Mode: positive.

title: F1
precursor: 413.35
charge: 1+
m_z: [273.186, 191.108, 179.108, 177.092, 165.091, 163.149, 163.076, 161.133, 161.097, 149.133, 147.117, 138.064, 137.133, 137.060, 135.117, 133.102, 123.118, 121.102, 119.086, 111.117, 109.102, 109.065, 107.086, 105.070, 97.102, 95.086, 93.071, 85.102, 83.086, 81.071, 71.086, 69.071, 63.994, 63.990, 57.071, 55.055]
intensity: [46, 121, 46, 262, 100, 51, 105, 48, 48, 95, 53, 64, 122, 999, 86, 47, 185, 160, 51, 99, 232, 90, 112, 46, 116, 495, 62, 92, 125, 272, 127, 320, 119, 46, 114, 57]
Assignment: Low-mass fragments fit 163.149 C12H19+, 149.133 C11H17+, 147.117 C11H15+, 137.133 C10H17+, 135.117 C10H15+, 123.118 C9H15+, 119.086 C9H11+, 111.117 C8H15+, 109.102 C8H13+, 109.065 C7H9O+, 107.086 C8H11+, 97.102 C7H13+, 95.086 C7H11+, 93.071 C7H9+, 85.102 C6H13+, 83.086 C6H11+, 81.071 C6H9+, 71.086 C5H11+, 69.071 C5H9+, 57.071 C4H9+, 55.055 C4H7+. Retention time: 8.6 min.

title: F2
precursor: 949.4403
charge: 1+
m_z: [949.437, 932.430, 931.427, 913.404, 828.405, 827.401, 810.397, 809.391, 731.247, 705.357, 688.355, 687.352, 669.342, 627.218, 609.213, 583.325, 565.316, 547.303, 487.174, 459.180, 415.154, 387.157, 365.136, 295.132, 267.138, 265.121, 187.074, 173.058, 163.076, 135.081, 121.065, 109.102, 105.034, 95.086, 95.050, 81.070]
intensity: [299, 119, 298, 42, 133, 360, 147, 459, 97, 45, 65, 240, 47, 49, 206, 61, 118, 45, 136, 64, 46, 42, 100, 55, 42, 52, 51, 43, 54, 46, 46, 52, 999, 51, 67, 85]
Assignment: Low-mass fragments fit 109.102 C8H13+, 95.086 C7H11+, 95.050 C6H7O+, 81.070 C6H9+. Retention time: 8.6 min.

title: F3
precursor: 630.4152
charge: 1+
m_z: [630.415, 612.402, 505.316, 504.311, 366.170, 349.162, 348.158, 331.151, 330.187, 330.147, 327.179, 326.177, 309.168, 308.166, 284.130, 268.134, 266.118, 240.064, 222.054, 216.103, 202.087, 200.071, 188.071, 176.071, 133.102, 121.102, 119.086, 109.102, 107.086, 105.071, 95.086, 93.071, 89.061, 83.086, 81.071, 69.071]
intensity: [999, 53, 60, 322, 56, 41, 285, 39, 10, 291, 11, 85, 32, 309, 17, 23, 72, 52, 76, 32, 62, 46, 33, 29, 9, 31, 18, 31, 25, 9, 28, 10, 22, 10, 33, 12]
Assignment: Low-mass fragments fit 119.086 C9H11+, 109.102 C8H13+, 107.086 C8H11+, 95.086 C7H11+, 89.061 C4H9O2+, 81.071 C6H9+. Retention time: 8.7 min.

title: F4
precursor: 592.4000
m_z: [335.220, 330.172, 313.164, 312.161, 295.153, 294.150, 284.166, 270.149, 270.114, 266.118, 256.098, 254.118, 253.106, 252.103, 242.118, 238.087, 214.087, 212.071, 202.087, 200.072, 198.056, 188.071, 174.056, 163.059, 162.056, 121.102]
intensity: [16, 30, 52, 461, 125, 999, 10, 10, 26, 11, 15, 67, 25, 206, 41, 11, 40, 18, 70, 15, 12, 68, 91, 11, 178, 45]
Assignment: Unassigned. Retention time: 8.6 min.

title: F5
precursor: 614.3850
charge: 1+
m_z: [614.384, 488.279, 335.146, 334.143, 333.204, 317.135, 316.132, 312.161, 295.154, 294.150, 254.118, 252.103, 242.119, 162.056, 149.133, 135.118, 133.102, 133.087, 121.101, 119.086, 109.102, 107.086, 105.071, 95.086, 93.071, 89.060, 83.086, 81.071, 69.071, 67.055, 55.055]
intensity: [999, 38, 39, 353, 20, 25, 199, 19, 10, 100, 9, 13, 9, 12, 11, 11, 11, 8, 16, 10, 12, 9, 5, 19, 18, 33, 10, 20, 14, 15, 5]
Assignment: Low-mass fragments fit 95.086 C7H11+, 93.071 C7H9+, 89.060 C4H9O2+, 81.071 C6H9+. Retention time: 8.6 min.

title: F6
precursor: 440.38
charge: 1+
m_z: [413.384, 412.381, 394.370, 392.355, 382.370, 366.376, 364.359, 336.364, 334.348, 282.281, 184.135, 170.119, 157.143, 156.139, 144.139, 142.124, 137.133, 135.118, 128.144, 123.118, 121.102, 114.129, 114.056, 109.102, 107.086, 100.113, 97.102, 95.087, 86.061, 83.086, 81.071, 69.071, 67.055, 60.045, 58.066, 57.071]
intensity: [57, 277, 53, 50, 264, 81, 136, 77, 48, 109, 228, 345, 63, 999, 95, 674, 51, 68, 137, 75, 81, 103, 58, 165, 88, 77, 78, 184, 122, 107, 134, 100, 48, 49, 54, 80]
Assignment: Low-mass fragments fit 170.119 C9H16NO2+, 156.139 C9H18NO+, 144.139 C8H18NO+, 142.124 C8H16NO+, 137.133 C10H17+, 135.118 C10H15+, 128.144 C8H18N+, 123.118 C9H15+, 114.129 C7H16N+, 114.056 C5H8NO2+, 109.102 C8H13+, 107.086 C8H11+, 100.113 C6H14N+, 95.087 C7H11+, 83.086 C6H11+. Retention time: 8.6 min.

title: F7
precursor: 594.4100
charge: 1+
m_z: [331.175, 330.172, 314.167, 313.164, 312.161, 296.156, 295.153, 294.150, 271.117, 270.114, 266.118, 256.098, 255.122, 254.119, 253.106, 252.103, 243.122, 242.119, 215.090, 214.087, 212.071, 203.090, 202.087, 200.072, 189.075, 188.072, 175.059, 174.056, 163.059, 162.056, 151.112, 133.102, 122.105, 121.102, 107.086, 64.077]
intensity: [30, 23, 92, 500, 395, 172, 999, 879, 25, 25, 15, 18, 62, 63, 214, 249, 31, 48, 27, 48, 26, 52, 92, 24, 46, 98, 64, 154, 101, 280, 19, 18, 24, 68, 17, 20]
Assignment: Not annotated. Retention time: 8.6 min.

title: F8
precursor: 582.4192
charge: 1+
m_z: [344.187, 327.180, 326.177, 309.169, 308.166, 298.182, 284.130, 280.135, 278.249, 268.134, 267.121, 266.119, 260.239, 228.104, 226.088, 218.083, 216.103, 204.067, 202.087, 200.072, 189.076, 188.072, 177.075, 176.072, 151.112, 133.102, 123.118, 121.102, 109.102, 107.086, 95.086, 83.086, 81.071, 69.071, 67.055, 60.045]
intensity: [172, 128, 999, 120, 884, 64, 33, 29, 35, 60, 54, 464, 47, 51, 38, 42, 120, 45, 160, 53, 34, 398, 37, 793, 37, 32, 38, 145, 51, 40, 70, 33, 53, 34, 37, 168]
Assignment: Low-mass fragments fit 109.102 C8H13+, 95.086 C7H11+, 81.071 C6H9+. Retention time: 8.7 min.

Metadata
Source: Euphorbiaceae
Acquired on: Q-Exactive Plus
Preparation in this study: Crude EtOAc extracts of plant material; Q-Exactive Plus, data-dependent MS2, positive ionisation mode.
Method: Q-Exactive Plus, ddMS2, positive mode
Material: plant crude extract
Extract: ethyl acetate
Setting: New Caledonia
Data set: New Caledonian Euphorbiaceae part1
Repository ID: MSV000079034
